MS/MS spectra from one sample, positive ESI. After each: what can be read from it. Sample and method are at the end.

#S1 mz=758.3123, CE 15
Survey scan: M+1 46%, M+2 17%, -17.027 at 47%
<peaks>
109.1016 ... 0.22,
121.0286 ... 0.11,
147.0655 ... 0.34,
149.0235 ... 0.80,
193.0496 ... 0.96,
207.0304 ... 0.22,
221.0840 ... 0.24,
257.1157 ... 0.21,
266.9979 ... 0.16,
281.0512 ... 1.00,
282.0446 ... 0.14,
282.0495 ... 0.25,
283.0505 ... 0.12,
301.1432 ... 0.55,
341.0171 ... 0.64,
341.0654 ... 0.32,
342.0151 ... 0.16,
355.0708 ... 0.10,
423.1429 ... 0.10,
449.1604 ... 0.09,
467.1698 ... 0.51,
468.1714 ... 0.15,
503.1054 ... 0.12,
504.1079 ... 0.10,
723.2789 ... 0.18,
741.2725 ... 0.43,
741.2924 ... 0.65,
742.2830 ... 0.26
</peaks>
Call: Mass differences fit NH3 to 741.2924, H2O + NH3 to 723.2789. Fragments with one fitting formula: 147.0655 C6H11O4+, 109.1016 C8H13+. Formula: undetermined. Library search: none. It comes off at 0.8 min.

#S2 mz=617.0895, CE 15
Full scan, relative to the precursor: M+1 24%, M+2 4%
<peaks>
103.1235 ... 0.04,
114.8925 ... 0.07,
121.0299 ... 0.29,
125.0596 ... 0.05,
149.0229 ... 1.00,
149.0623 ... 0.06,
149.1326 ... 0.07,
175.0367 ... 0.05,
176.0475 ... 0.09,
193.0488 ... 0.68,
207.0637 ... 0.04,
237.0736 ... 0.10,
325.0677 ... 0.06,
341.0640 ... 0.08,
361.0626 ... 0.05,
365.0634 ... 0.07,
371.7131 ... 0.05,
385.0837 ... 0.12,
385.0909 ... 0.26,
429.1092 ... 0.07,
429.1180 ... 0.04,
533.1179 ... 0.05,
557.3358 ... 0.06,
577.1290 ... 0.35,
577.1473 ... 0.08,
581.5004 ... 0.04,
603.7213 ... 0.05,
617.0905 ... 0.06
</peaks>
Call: Fragments with one fitting formula: 149.1326 C11H17+, 125.0596 C7H9O2+. Formula: undetermined. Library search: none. It comes off at 0.3 min.

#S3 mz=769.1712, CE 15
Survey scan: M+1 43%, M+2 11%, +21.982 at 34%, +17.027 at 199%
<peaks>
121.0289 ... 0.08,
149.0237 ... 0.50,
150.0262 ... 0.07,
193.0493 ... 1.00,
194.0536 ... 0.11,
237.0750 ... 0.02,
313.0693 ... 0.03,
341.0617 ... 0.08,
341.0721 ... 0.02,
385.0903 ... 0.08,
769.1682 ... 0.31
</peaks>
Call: Tentatively O=C1OCCOC(=O)c2ccc(cc2)C(=O)OCCOC(=O)c2ccc(cc2)C(=O)OCCOC(=O)c2ccc(cc2)C(=O)OCCOC(=O)c2ccc1cc2 (C40H32O16, [M+H]+). (p = 0.54). It comes off at 0.2 min.
Assigned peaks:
769.1682: precursor
121.0289: C7H5O2+
Ranked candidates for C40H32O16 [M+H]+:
O=C1OCCOC(=O)c2ccc(cc2)C(=O)OCCOC(=O)c2ccc(cc2)C(=O)OCCOC(=O)c2ccc(cc2)C(=O)OCCOC(=O)c2ccc1cc2, p=54%
something else, p=46%

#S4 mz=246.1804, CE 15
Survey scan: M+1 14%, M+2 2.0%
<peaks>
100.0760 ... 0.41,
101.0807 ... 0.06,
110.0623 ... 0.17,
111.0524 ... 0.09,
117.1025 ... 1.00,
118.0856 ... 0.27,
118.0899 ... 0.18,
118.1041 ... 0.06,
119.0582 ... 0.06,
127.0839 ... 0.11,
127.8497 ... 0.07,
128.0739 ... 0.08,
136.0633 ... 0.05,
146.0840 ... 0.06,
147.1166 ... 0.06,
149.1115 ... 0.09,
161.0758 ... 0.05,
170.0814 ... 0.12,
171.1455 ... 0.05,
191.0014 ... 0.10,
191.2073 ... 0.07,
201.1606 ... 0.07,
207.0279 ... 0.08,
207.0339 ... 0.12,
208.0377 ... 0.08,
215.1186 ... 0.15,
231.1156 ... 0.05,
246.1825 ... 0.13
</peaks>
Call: Fragments with one fitting formula: 117.1025 C5H13N2O+, 100.0760 C5H10NO+. Formula: undetermined. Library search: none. It comes off at 0.3 min.

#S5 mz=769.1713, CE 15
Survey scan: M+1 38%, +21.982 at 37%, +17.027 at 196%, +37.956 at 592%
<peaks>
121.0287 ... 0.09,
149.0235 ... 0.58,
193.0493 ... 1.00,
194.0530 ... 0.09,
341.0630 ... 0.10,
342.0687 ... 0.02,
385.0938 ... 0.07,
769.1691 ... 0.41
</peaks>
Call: Tentatively O=C1OCCOC(=O)c2ccc(cc2)C(=O)OCCOC(=O)c2ccc(cc2)C(=O)OCCOC(=O)c2ccc(cc2)C(=O)OCCOC(=O)c2ccc1cc2 (C40H32O16, [M+H]+). (p = 0.54). It comes off at 0.5 min.
Assigned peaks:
769.1691: precursor
121.0287: C7H5O2+
Ranked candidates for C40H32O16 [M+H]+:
O=C1OCCOC(=O)c2ccc(cc2)C(=O)OCCOC(=O)c2ccc(cc2)C(=O)OCCOC(=O)c2ccc(cc2)C(=O)OCCOC(=O)c2ccc1cc2, p=54%
something else, p=46%

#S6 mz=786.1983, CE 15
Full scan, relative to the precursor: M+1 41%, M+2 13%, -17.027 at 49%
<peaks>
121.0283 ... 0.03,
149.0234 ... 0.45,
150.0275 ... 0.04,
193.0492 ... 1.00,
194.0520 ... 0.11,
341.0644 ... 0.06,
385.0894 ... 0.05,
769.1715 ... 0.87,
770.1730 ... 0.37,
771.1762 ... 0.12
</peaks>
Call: Ion formula probably C40H36NO16+. (p = 0.84). It comes off at 0.7 min.

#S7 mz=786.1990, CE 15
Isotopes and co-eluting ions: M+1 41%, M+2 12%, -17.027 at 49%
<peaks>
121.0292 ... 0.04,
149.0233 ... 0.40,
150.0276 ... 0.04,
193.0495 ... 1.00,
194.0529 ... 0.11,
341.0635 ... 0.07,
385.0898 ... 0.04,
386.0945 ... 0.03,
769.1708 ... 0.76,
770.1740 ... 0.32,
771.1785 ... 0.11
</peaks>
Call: Ion formula probably C40H36NO16+. (p = 0.84). It comes off at 0.1 min.

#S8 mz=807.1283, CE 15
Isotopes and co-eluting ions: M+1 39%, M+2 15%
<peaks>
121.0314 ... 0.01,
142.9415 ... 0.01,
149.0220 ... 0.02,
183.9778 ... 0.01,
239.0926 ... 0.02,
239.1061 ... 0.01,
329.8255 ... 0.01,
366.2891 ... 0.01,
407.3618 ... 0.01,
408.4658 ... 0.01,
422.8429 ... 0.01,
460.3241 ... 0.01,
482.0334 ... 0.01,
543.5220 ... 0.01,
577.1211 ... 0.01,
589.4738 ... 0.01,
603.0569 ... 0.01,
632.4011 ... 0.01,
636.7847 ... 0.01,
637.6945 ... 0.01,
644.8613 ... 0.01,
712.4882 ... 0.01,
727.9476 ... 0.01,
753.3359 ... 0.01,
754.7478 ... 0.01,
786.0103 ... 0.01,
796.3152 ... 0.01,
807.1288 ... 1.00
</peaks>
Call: Ion formula probably C40H32KO16+. Another ion of the same compound would help confirm this. It comes off at 0.3 min.

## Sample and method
MS platform: Waters SYNAPT G2-S
